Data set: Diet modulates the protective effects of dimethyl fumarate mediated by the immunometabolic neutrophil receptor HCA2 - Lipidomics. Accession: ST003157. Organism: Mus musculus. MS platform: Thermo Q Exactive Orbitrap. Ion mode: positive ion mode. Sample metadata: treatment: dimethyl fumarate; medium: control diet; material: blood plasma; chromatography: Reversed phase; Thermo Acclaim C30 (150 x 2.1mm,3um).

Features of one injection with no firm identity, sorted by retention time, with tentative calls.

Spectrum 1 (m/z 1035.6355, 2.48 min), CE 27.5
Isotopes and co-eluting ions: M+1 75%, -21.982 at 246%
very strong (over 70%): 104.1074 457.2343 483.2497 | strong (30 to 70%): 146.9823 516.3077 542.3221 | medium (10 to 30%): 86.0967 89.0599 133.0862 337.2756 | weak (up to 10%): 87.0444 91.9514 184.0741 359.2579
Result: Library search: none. No confident formula. By mass alone: 104.1074 C5H14NO+, 89.0599 C4H9O2+, 87.0444 C4H7O2+, 86.0967 C5H12N+. Possible markers: 104.1074 (choline), 89.0599 (polyethylene glycol unit).

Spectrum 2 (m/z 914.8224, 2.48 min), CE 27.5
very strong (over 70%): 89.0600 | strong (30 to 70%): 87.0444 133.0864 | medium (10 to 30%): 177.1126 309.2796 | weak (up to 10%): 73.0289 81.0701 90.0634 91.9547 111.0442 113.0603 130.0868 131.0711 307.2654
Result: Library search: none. No confident formula. By mass alone: 131.0711 C6H11O3+, 89.0600 C4H9O2+, 87.0444 C4H7O2+, 81.0701 C6H9+, 73.0289 C3H5O2+. Possible markers: 89.0600 (polyethylene glycol unit). The spectrum may be mixed.

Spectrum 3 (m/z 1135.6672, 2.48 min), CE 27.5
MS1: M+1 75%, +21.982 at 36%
very strong (over 70%): 104.1073 [C5H14NO+] 184.0739 [C5H15NO4P+] | strong (30 to 70%): 568.3411 | medium (10 to 30%): 86.0967 [C5H12N+] 550.3303 | weak (up to 10%): 146.9824 507.2495 508.2542 531.2505 532.2540
Result: Likely the lipid LPC 22:6 (C30H50NO7P, [2M+H]+). Another ion of the same compound would help confirm this.

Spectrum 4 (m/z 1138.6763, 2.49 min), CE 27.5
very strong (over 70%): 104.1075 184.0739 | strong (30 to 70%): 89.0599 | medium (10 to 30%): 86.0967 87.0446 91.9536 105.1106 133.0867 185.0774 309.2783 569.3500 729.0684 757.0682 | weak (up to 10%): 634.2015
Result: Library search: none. No confident formula. By mass alone: 104.1075 C5H14NO+, 89.0599 C4H9O2+, 87.0446 C4H7O2+, 86.0967 C5H12N+. Possible markers: 104.1075 (choline), 89.0599 (polyethylene glycol unit).

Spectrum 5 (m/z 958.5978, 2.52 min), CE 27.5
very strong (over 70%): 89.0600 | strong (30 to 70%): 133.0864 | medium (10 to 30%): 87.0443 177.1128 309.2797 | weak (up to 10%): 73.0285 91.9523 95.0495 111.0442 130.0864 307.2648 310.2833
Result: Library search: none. No confident formula. By mass alone: 89.0600 C4H9O2+, 87.0443 C4H7O2+. Possible markers: 89.0600 (polyethylene glycol unit). The spectrum may be mixed.

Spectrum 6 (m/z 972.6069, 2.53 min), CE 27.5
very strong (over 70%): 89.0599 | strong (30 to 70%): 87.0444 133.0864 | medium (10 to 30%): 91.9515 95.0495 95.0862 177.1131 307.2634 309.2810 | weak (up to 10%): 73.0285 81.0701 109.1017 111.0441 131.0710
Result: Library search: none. No confident formula. By mass alone: 109.1017 C8H13+, 95.0862 C7H11+, 89.0599 C4H9O2+, 87.0444 C4H7O2+, 81.0701 C6H9+, 73.0285 C3H5O2+. Possible markers: 89.0599 (polyethylene glycol unit).

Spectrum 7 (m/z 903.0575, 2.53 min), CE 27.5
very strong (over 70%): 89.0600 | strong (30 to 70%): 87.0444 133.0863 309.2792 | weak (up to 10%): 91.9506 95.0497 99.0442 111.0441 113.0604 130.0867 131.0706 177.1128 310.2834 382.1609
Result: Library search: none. No confident formula. By mass alone: 89.0600 C4H9O2+, 87.0444 C4H7O2+. Possible markers: 89.0600 (polyethylene glycol unit). The spectrum may be mixed.

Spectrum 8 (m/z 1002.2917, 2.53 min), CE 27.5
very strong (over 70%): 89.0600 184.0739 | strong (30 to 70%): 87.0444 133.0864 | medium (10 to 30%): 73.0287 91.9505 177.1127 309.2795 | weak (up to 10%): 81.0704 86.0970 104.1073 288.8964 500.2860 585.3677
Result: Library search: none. No confident formula. By mass alone: 104.1073 C5H14NO+, 89.0600 C4H9O2+, 87.0444 C4H7O2+, 86.0970 C5H12N+, 81.0704 C6H9+, 73.0287 C3H5O2+. Possible markers: 89.0600 (polyethylene glycol unit). The spectrum may be mixed.
